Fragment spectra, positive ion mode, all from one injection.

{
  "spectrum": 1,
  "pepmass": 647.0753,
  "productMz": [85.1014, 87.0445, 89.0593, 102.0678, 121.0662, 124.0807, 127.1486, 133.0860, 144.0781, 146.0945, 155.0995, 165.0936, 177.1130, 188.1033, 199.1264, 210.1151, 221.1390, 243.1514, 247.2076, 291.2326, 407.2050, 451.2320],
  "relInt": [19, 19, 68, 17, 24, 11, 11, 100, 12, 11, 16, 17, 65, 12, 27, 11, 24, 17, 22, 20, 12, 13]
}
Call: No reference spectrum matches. Formula: undetermined. Low-mass fragments fit 127.1486 C9H19+, 89.0593 C4H9O2+, 87.0445 C4H7O2+, 85.1014 C6H13+. Commonly read as 89.0593 (polyethylene glycol unit), though other structures fit. Retention 6.1 min.

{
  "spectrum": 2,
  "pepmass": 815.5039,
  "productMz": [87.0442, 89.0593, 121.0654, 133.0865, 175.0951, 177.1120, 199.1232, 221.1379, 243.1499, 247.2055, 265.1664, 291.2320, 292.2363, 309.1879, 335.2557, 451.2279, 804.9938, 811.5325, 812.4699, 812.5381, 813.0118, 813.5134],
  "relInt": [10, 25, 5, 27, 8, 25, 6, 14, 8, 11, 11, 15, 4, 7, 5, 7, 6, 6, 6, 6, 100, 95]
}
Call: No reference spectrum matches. Formula: undetermined. Low-mass fragments fit 133.0865 C6H13O3+, 121.0654 C8H9O+, 89.0593 C4H9O2+, 87.0442 C4H7O2+. Commonly read as 133.0865 (polyethylene glycol unit), 89.0593 (polyethylene glycol unit), though other structures fit. Retention 6.2 min.

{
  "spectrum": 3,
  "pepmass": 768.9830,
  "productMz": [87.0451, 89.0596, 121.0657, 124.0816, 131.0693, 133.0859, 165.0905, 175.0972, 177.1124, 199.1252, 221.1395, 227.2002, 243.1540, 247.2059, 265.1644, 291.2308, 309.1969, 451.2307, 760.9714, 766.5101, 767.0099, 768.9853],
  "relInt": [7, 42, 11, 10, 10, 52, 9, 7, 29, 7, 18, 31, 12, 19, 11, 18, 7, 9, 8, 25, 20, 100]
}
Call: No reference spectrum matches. Formula: undetermined. Low-mass fragments fit 121.0657 C8H9O+, 89.0596 C4H9O2+, 87.0451 C4H7O2+. Commonly read as 89.0596 (polyethylene glycol unit), though other structures fit. Retention 6.2 min.

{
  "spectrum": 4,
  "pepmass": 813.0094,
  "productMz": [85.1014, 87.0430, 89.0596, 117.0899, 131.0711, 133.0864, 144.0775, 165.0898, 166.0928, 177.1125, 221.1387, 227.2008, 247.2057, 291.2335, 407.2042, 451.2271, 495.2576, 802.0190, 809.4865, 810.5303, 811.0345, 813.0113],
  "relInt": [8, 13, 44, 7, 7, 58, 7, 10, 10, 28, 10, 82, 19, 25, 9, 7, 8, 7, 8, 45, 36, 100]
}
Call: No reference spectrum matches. Formula: undetermined. Low-mass fragments fit 133.0864 C6H13O3+, 131.0711 C6H11O3+, 89.0596 C4H9O2+, 85.1014 C6H13+. Commonly read as 133.0864 (polyethylene glycol unit), 89.0596 (polyethylene glycol unit), though other structures fit. Retention 6.2 min.

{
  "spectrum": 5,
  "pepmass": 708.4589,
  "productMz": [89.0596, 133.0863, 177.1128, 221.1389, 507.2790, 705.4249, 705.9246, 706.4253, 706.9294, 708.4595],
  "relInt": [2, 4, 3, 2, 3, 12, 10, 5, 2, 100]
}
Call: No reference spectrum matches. Formula: undetermined. Low-mass fragments fit 133.0863 C6H13O3+, 89.0596 C4H9O2+. Commonly read as 133.0863 (polyethylene glycol unit), 89.0596 (polyethylene glycol unit), though other structures fit. Retention 6.2 min.

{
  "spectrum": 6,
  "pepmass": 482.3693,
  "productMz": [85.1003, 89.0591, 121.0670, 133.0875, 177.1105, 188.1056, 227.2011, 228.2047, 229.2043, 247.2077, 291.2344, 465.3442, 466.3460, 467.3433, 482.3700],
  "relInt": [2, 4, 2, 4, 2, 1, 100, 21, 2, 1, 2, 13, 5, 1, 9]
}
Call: [M+NH4]+ of C24H48O8; probably CCCCCCCCCCCC(=O)OCCOCCOCCOCCOCCOCCO or a near isomer. Class: Fatty Acyls. Retention 6.3 min.
Chance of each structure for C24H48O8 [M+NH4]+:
  CCCCCCCCCCCC(=O)OCCOCCOCCOCCOCCOCCO: 0.77
  none of these: 0.23
Peaks:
  m/z 227.2011 C14H27O2+
  m/z 465.3442 C24H49O8+
  m/z 482.3700 precursor

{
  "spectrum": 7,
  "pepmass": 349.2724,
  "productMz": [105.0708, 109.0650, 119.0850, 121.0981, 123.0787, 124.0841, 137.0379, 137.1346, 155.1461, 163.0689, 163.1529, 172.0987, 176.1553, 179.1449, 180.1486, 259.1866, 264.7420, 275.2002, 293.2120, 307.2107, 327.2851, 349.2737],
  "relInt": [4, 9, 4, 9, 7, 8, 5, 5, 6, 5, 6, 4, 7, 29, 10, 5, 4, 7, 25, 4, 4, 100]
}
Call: Ion formula C22H37O3+; adduct and structure open. A better scan would help confirm this. Retention 6.5 min.

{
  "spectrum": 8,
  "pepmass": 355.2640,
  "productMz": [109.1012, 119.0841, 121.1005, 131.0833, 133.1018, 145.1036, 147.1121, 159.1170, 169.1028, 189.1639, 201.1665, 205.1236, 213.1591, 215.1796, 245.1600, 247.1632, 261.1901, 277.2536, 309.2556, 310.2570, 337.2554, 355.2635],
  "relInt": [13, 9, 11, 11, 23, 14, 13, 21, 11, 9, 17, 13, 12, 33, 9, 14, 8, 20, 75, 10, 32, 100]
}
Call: Ion formula C24H35O2+; adduct and structure open. Retention 6.6 min.

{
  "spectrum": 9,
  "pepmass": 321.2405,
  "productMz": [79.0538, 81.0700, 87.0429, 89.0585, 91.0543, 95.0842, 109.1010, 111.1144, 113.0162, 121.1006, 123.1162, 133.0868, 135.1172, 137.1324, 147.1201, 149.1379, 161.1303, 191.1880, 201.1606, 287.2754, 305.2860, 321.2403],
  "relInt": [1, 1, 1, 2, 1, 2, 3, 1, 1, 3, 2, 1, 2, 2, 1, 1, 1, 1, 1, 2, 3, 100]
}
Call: Ion formula probably C18H34NaO3+. A better scan would help confirm this. Retention 6.6 min.
Chance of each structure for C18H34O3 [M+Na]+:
  FA 18:1+1O, CCCCCCCCC1OC1CCCCCCCC(=O)O: 0.10
  methyl 2-tetradecyloxirane-2-carboxylate, CCCCCCCCCCCCCCC1(C(=O)OC)CO1: 0.05
  none of these: 0.85
Peaks:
  m/z 79.0538 C6H7+
  m/z 81.0700 C6H9+
  m/z 91.0543 C7H7+
  m/z 109.1010 C8H13+
  m/z 121.1006 C9H13+
  m/z 123.1162 C9H15+
  m/z 135.1172 C10H15+
  m/z 137.1324 C10H17+
  m/z 321.2403 precursor

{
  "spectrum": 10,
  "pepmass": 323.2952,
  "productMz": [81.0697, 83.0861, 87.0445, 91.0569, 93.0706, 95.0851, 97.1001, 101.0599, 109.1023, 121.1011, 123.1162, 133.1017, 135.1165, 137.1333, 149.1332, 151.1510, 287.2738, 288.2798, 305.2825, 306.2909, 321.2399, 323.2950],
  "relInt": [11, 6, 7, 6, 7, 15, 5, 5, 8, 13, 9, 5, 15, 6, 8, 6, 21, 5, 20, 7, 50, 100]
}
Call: Ion formula C21H39O2+; adduct and structure open. A better scan would help confirm this. Retention 6.7 min.
Peaks:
  m/z 81.0697 C6H9+
  m/z 83.0861 C6H11+
  m/z 87.0445 C4H7O2+
  m/z 93.0706 C7H9+
  m/z 95.0851 C7H11+
  m/z 101.0599 C5H9O2+
  m/z 109.1023 C8H13+
  m/z 121.1011 C9H13+
  m/z 123.1162 C9H15+
  m/z 133.1017 C10H13+
  m/z 135.1165 C10H15+
  m/z 137.1333 C10H17+
  m/z 149.1332 C11H17+
  m/z 287.2738 C21H35+
  m/z 305.2825 C21H37O+
  m/z 323.2950 precursor

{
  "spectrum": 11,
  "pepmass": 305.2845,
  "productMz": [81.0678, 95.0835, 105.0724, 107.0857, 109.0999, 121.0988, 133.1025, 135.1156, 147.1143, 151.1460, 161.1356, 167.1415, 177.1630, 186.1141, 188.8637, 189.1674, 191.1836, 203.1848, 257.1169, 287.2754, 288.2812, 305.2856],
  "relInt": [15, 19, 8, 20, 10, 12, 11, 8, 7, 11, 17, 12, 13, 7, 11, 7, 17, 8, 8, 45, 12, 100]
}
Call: Ion formula C21H37O+; adduct and structure open. Retention 6.7 min.

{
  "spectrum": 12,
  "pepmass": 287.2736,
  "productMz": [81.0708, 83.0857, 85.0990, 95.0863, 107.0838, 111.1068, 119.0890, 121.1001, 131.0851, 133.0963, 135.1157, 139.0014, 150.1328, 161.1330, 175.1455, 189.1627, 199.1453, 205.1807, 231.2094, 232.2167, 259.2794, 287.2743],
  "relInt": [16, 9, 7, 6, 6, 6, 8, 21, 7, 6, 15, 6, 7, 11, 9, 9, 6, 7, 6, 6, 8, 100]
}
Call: Ion formula probably C21H35+. Retention 6.7 min.

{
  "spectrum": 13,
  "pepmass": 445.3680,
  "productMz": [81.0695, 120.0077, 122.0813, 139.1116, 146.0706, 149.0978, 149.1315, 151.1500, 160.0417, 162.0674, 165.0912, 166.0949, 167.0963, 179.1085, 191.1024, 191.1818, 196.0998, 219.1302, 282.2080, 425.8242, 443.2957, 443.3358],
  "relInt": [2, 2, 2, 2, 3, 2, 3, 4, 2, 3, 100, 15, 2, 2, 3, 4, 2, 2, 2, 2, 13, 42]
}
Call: Ion C29H49O3+, likely [M+H]+ of C29H48O3; structure open. Class: Prenol lipids. A better scan would help confirm this. Retention 6.7 min.
Chance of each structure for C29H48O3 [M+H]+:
  Cc1c(C)c2c(c(C)c1O)CCC(C)(CCCC(C)CCCC(C)CCCC(C)C=O)O2 (in silico): 0.08
  Cc1c(C)c2c(c(C)c1O)CCC(C)(CCCC(C)CCCC(C)CCCC1(C)CO1)O2 (in silico): 0.04
  Cc1c(C)c2c(c(C)c1O)CC(=O)C(C)(CCCC(C)CCCC(C)CCCC(C)C)O2: 0.03
  none of these: 0.85
Peaks:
  m/z 165.0912 C10H13O2+

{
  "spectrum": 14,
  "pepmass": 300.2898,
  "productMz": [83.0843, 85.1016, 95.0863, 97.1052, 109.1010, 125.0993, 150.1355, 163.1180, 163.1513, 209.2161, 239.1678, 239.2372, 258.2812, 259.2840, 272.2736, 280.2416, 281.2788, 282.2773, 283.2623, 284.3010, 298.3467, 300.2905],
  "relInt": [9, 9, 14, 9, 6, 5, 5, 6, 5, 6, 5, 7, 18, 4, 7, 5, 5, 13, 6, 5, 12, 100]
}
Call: Ion formula C18H38NO2+; adduct and structure open. Retention 6.7 min.

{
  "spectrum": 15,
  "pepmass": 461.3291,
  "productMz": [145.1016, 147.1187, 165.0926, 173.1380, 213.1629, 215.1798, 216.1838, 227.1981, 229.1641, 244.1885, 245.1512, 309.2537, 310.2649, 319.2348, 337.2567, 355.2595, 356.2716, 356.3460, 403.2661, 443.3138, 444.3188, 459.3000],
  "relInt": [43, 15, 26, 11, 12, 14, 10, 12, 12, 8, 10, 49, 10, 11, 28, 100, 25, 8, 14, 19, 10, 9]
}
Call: Ion formula probably C28H45O5+. A better scan would help confirm this. Much of the strong signal is not assigned to this ion. Retention 6.7 min.

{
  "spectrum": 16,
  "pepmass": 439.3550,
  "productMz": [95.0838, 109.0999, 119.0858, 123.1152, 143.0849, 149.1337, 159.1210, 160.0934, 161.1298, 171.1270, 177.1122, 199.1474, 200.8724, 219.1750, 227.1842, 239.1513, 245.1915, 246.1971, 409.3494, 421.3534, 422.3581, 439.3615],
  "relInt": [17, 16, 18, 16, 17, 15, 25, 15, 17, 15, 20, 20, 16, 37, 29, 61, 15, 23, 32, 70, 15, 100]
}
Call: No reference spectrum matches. Formula: undetermined. Low-mass fragments fit 143.0849 C11H11+, 119.0858 C9H11+. Retention 6.8 min.

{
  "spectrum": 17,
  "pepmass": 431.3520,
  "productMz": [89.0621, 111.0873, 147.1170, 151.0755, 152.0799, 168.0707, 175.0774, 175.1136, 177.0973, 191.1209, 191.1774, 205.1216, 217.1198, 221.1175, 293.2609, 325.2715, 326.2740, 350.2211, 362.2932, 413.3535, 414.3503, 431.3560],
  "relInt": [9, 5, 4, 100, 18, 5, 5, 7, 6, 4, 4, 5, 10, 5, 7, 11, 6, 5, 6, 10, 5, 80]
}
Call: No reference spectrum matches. Candidate ion formulas, none certain: C28H47O3+, score 0.11. Retention 6.8 min.

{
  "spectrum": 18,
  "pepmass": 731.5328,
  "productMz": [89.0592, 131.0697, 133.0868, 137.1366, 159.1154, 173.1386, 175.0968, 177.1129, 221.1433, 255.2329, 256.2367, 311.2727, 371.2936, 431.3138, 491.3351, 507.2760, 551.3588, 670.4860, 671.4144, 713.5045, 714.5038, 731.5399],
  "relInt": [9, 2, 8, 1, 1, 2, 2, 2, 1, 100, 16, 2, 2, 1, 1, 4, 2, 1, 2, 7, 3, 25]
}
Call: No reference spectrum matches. Formula: undetermined. Low-mass fragments fit 133.0868 C6H13O3+, 89.0592 C4H9O2+. Retention 6.9 min.

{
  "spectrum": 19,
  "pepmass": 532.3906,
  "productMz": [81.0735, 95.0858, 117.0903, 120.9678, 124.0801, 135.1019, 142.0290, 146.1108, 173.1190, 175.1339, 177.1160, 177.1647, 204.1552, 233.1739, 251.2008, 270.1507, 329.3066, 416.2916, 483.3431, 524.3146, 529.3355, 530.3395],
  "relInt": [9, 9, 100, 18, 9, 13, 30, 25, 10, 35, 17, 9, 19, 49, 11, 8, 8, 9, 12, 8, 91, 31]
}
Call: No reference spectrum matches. Formula: undetermined. Low-mass fragments fit 135.1019 C6H15O3+, 95.0858 C7H11+. Retention 7.0 min.

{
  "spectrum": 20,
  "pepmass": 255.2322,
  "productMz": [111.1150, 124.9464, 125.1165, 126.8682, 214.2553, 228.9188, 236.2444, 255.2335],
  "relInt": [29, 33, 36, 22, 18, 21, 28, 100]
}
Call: Ion formula probably C16H31O2+. A better scan would help confirm this. Much of the strong signal is not assigned to this ion. Retention 7.0 min.

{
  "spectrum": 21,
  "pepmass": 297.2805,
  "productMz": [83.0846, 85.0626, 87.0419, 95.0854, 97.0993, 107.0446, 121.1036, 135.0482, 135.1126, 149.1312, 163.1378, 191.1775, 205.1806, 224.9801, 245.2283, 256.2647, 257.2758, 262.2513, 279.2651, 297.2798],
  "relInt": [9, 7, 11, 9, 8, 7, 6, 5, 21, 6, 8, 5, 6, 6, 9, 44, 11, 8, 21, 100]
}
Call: Ion formula C19H37O2+; adduct and structure open. A better scan would help confirm this. Much of the strong signal is not assigned to this ion. Retention 7.1 min.

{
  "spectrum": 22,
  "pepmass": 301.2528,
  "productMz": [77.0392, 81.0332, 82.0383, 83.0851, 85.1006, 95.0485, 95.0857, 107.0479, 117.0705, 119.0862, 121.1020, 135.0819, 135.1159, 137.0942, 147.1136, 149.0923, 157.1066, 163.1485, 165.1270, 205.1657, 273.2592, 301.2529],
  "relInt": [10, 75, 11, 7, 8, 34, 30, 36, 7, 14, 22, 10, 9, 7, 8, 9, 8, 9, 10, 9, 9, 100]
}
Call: Ion formula probably C21H33O+. Class: Steroids and steroid derivatives. Retention 7.1 min.
Chance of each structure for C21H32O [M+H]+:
  Allylestrenol, C=CCC1(O)CCC2C3CCC4=CCCCC4C3CCC21C: 0.47
  2-[(1E,8Z,11Z)-heptadeca-1,8,11-trienyl]furan, CCCCCC=CCC=CCCCCCC=Cc1ccco1: 0.05
  none of these: 0.48
Peaks:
  m/z 77.0392 C6H5+
  m/z 81.0332 C5H5O+
  m/z 83.0851 C6H11+
  m/z 85.1006 C6H13+
  m/z 95.0485 C6H7O+
  m/z 95.0857 C7H11+
  m/z 117.0705 C9H9+
  m/z 119.0862 C9H11+
  m/z 121.1020 C9H13+
  m/z 163.1485 C12H19+
  m/z 165.1270 C11H17O+
  m/z 273.2592 C20H33+
  m/z 301.2529 precursor

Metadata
Organism: Homo sapiens
Mass spectrometer: maXis impact HD
Method: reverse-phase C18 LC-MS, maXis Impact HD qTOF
Extract: 90% ethanol-water
Material: stool (fecal swab)
Data set: American Gut Phase 1 - Metabolomics
Accession: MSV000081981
